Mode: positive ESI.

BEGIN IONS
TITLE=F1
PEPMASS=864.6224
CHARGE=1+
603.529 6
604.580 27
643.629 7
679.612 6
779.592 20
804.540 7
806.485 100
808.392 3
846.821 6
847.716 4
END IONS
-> Best ion formula, uncertain: C46H90NO11S+. This scan alone may not settle the call. Much of the strong signal is not assigned to this ion. RT 17.2 min.

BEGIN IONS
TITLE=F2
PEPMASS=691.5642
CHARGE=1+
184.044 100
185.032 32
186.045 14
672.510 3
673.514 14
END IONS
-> Likely inorganic or metal-containing ion. This scan alone may not settle the call. RT 17.2 min.

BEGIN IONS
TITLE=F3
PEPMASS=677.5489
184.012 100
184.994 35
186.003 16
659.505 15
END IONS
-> Best ion formula, uncertain: C37H76N2O6P+. What was isolated is the M+2 isotope of that ion. RT 16.1 min.

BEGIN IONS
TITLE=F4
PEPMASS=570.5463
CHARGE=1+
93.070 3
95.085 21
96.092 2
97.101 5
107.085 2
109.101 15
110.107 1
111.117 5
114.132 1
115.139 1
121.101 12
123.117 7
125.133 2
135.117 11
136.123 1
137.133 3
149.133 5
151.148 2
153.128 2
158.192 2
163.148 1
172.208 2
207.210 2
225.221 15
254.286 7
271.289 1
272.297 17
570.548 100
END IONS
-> Low-mass fragments fit 163.148 C12H19+, 153.128 C10H17O+, 151.148 C11H19+, 149.133 C11H17+, 137.133 C10H17+, 135.117 C10H15+, 125.133 C9H17+, 123.117 C9H15+, 121.101 C9H13+, 111.117 C8H15+, 109.101 C8H13+, 107.085 C8H11+, 97.101 C7H13+, 95.085 C7H11+, 93.070 C7H9+. RT 16.1 min.

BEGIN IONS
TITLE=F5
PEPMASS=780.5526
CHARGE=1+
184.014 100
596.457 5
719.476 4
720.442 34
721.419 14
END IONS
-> Best ion formula, uncertain: C44H79NO8P+. RT 17.1 min.

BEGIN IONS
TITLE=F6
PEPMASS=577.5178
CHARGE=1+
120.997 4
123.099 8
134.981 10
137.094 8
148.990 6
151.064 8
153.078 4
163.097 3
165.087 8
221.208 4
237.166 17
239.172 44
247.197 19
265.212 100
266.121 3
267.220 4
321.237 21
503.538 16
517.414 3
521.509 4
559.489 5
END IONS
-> The ion is C37H69O4+. This scan alone may not settle the call. Much of the strong signal is not assigned to this ion. RT 16.7 min.

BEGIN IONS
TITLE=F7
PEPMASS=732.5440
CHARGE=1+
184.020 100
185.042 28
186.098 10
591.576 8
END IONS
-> Best ion formula, uncertain: C40H77NO8P+. What was isolated is the M+2 isotope of that ion. RT 16.9 min.

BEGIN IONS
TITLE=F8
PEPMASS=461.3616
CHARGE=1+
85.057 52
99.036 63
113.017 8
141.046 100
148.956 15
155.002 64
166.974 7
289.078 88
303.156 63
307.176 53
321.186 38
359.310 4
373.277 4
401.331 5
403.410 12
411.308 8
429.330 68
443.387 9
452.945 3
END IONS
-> Best ion formula, uncertain: C29H49O4+. This scan alone may not settle the call. Much of the strong signal is not assigned to this ion. RT 16.1 min.

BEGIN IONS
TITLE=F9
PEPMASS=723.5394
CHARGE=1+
146.982 12 C2H5NaO4P+
540.475 100 C34H63NNaO2+
664.468 42 C36H68NNaO6P+ loss of C3H9N
723.542 4 precursor
END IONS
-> A weak lead: SM 34:2;O2, C39H77N2O6P, [M+Na]+. RT 16.4 min.

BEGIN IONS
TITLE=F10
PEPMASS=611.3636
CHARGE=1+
443.177 11 C28H28O3P+
499.239 100 C32H36O3P+
555.302 26 C36H44O3P+ loss of C4H8
END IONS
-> Best ion formula, uncertain: C40H52O3P+. Class: Benzene and substituted derivatives. RT 16.3 min.
Structure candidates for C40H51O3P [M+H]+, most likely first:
  0.10 CC(C)(C)c1ccc(OP(Oc2ccc(-c3ccccc3)cc2)Oc2ccc(C(C)(C)C)cc2C(C)(C)C)c(C(C)(C)C)c1 (in silico)
  0.90 not listed

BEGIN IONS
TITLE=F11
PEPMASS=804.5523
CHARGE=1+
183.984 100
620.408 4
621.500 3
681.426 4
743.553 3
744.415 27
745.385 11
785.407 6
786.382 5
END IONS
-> Best ion formula, uncertain: C46H79NO8P+. This scan alone may not settle the call. Much of the strong signal is not assigned to this ion. RT 16.4 min.

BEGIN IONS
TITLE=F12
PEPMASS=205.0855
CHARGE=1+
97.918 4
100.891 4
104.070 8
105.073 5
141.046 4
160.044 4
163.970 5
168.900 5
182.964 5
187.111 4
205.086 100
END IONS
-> Best ion formula, uncertain: C12H13O3+. This scan alone may not settle the call. RT 16.6 min.

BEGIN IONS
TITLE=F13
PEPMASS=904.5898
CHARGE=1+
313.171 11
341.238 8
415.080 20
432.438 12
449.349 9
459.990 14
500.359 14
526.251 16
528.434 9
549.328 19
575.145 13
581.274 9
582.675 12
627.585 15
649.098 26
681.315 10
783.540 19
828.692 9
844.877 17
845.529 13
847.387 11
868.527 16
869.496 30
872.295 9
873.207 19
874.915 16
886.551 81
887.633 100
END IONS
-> Best ion formula, uncertain: C47H87NO13P+. Much of the strong signal is not assigned to this ion. RT 17.0 min.

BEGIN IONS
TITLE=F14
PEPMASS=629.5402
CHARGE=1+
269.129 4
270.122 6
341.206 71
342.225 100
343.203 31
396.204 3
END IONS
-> Best ion formula, uncertain: C41H71O4+. What was isolated is the M+2 isotope of that ion. RT 17.0 min.

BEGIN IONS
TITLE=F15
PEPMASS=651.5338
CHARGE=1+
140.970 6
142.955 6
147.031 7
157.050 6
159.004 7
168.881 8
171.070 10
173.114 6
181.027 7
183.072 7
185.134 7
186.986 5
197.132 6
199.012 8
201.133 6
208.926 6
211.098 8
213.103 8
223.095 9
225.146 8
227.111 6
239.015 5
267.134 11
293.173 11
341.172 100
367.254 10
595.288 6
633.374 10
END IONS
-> The ion is C43H71O4+. This scan alone may not settle the call. RT 16.7 min.

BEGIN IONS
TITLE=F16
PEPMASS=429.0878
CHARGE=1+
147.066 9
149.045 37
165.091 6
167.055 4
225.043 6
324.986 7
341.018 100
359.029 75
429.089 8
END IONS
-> Likely siloxane background ion. RT 16.2 min.

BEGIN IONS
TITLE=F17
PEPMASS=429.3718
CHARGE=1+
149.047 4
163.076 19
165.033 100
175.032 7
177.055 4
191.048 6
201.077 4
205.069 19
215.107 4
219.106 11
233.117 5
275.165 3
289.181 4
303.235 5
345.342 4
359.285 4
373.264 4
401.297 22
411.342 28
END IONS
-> The ion is C29H49O2+. This scan alone may not settle the call. RT 16.6 min.

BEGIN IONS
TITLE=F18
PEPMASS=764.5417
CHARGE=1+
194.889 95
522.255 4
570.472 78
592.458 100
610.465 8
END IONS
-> Best ion formula, uncertain: C40H79NO10P+. This scan alone may not settle the call. RT 16.1 min.

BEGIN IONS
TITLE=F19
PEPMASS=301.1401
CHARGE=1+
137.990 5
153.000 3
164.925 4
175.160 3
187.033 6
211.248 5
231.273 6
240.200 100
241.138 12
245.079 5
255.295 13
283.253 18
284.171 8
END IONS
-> Best ion formula, uncertain: C16H22NaO4+. This scan alone may not settle the call. Much of the strong signal is not assigned to this ion. RT 16.6 min.

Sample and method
MS platform: LTQ Velos ETD
Run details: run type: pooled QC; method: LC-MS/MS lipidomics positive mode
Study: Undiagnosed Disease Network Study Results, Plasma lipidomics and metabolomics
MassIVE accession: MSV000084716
